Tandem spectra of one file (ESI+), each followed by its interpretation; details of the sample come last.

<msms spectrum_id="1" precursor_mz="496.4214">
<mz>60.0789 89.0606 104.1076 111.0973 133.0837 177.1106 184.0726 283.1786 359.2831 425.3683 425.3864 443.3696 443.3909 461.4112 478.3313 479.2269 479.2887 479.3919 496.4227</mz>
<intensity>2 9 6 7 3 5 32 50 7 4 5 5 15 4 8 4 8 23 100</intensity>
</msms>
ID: By mass alone: 104.1076 C5H14NO+, 89.0606 C4H9O2+. No formula scored well. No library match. Observed at 189 s.

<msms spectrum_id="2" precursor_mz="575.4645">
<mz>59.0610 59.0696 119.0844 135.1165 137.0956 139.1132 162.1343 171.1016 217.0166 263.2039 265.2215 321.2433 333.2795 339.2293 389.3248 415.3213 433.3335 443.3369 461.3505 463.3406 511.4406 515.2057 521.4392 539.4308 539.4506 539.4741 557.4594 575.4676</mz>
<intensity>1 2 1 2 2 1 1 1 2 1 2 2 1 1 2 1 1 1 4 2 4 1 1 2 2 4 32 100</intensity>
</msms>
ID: C36H63O5+; most likely C36H62O5 as [M+H]+. No structure assigned. (p = 0.77). Observed at 189 s.
Annotated peaks: 135.1165 = C10H15+; 137.0956 = C9H13O+; 171.1016 = C9H15O3+; 321.2433 = C20H33O3+; 389.3248 = C22H45O5+; 415.3213 = C27H43O3+; 433.3335 = C27H45O4+; 463.3406 = C28H47O5+; 511.4406 = C31H59O5+ (C5H4 lost); 539.4506 = C36H59O3+ (2 H2O lost); 557.4594 = C36H61O4+ (H2O lost); 575.4676 = C36H63O5+ (precursor)

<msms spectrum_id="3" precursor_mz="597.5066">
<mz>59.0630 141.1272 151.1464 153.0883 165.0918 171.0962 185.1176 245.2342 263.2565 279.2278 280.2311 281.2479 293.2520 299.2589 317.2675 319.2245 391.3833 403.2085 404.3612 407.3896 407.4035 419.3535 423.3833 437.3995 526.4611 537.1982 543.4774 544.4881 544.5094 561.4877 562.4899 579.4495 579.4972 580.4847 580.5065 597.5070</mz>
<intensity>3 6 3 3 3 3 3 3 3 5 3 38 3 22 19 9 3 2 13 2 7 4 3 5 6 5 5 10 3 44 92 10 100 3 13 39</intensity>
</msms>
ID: Ion formula probably C36H69O6+. (p = 0.64). Observed at 190 s.
Annotated peaks: 141.1272 = C9H17O+; 281.2479 = C18H33O2+; 299.2589 = C18H35O3+; 317.2675 = C18H37O4+; 437.3995 = C28H53O3+; 543.4774 = C36H63O3+ (3 H2O lost); 544.4881 = C36H64O3+•; 561.4877 = C36H65O4+ (2 H2O lost); 579.4972 = C36H67O5+ (H2O lost); 597.5070 = C36H69O6+ (precursor)

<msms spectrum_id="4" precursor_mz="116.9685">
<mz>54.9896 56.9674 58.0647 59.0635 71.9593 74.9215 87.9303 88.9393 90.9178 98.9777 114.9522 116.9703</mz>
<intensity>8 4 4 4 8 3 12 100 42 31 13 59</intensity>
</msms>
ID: Reads as inorganic or metal-containing ion. (p = 0.80). Observed at 191 s.

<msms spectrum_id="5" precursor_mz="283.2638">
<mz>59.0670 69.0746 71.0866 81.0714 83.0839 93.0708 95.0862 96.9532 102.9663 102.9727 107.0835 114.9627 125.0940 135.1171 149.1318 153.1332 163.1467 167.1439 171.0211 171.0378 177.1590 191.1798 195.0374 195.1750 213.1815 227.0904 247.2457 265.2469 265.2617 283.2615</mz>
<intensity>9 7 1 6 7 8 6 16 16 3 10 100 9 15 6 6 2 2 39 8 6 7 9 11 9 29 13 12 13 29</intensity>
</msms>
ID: Ion formula probably C18H35O2+. This scan alone may not settle the call. Some main peaks are unassigned, so the spectrum may be mixed. Observed at 191 s.

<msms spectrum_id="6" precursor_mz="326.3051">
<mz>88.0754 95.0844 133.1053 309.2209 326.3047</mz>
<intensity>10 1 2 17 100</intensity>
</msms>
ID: C20H40NO2+; most likely C20H39NO2 as [M+H]+. No structure assigned. Observed at 191 s.

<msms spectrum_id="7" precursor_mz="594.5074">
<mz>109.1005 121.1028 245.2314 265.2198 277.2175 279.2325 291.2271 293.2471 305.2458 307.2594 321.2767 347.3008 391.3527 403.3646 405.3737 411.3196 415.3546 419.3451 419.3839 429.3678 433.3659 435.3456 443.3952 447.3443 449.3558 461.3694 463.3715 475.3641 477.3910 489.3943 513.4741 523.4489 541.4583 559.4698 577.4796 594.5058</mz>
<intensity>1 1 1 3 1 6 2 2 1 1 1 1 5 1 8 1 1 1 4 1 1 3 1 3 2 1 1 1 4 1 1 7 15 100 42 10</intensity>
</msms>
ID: Ion formula probably C36H68NO5+. This ion alone may not settle the call. Observed at 192 s.

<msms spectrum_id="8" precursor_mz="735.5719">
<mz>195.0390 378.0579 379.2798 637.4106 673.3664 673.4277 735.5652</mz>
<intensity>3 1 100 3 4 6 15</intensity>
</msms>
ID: The ion is C42H80NaO8+. This scan alone may not settle the call. Observed at 193 s.

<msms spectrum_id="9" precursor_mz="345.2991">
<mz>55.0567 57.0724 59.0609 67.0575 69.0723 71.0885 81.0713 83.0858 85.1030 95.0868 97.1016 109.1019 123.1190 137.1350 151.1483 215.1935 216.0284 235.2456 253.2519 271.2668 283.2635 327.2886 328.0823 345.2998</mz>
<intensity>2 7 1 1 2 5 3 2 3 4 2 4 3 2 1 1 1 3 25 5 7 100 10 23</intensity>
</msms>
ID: Tentatively the lipid MG 17:0 (C20H40O4, [M+H]+). (p = 0.62). Observed at 194 s.
Annotated peaks: 95.0868 = C7H11+; 109.1019 = C8H13+; 253.2519 = C17H33O+ (C3H8O3 lost); 283.2635 = C18H35O2+ (C2H6O2 lost); 327.2886 = C20H39O3+ (H2O lost); 345.2998 = C20H41O4+ (precursor)

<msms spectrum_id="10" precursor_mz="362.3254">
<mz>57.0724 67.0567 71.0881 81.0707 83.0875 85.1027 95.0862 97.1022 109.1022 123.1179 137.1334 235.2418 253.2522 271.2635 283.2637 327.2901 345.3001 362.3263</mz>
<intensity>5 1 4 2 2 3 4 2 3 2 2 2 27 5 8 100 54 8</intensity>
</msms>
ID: Probably MG 17:0, C20H40O4, as [M+NH4]+. (p = 0.83). Observed at 194 s.
Annotated peaks: 95.0862 = C7H11+; 253.2522 = C17H33O+; 271.2635 = C17H35O2+ (C3H9NO2 lost); 283.2637 = C18H35O2+ (C2H9NO2 lost); 327.2901 = C20H39O3+ (H2O + NH3 lost); 345.3001 = C20H41O4+ (NH3 lost); 362.3263 = C20H44NO4+ (precursor)

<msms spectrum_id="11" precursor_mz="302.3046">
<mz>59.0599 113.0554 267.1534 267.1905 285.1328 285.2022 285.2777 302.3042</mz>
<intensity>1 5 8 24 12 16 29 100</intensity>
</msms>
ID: The ion is C18H40NO2+. Observed at 199 s.

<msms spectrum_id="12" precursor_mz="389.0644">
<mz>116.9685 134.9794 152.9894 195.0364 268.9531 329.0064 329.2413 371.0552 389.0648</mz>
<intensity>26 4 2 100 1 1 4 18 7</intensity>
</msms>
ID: Possibly a dimer of the ion at 195.0364. Mass differences fit H2O to 371.0552. No formula scored well. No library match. Observed at 199 s.

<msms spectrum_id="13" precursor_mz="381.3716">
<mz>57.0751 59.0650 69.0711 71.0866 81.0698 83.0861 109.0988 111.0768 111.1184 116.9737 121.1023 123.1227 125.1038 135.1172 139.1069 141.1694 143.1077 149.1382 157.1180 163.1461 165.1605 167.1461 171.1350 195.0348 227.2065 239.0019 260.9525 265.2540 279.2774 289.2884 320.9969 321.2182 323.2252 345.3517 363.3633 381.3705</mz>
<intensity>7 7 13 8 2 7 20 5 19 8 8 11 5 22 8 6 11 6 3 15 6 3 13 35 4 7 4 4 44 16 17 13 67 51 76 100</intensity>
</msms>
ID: Mass differences fit H2O to 363.3633, 2 H2O to 345.3517. By mass alone: 143.1077 C8H15O2+, 135.1172 C10H15+, 121.1023 C9H13+, 83.0861 C6H11+, 71.0866 C5H11+, 69.0711 C5H9+. No formula scored well. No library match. Observed at 201 s.

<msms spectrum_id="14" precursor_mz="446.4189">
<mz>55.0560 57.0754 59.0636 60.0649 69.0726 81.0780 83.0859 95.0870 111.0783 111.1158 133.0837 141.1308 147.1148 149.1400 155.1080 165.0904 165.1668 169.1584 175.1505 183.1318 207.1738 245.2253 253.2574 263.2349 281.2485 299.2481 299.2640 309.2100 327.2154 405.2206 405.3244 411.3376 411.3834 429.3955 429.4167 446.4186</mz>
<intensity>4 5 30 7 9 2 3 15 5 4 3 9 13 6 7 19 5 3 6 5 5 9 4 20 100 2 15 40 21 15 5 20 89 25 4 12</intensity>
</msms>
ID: C26H56NO4+; most likely C26H52O4 as [M+NH4]+. No structure assigned. Some main peaks are unassigned, so the spectrum may be mixed. Observed at 202 s.

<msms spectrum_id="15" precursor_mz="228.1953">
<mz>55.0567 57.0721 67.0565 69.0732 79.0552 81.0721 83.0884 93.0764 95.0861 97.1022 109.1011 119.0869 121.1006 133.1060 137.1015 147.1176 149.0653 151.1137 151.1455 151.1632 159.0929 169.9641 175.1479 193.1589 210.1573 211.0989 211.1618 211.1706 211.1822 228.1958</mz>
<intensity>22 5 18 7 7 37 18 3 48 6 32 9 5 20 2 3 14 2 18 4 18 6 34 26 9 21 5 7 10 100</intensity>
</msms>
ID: The ion is C13H26NO2+. This scan alone may not settle the call. Observed at 203 s.

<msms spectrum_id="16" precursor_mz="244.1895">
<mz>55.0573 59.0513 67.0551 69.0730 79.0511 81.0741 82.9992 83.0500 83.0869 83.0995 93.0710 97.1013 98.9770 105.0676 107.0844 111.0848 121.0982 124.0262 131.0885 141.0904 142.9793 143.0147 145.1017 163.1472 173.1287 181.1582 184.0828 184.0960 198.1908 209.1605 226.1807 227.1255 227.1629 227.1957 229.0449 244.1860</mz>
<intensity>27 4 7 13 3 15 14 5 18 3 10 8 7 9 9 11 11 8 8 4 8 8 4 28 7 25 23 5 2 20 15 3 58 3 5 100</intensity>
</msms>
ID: Mass differences fit H2O to 226.1807. By mass alone: 97.1013 C7H13+. No formula scored well. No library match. Observed at 204 s.

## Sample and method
Organism: Homo sapiens
Sample: clinical group: bipolar disorder (type I); method: positive mode QTOF; material: fasted plasma
Study: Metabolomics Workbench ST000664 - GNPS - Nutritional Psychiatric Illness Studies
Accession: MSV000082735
